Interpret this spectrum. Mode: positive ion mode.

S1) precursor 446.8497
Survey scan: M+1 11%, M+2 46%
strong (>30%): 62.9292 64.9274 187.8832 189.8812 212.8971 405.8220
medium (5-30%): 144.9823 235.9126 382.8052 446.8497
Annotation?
Likely inorganic or metal-containing ion. Retention time: 9.1 min. Collision energy 53.

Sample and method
Mass spectrometer: Thermo Q Exactive Orbitrap
Study design: Ovarian cancer cell lines OVCAR-5 and CaOV3 and their carboplatin-resistant derivatives were compared by untargeted metabolomics to find features of chemoresistance. Media-only controls, extraction blanks and pooled QCs were also run.
Run type: pooled QC
Method: MS/MS positive mode
Run details: material: Cultured cells; chromatography: HILIC; SeQuant ZIC-pHILIC (150 x 4.2 mm, 5 um)
Title: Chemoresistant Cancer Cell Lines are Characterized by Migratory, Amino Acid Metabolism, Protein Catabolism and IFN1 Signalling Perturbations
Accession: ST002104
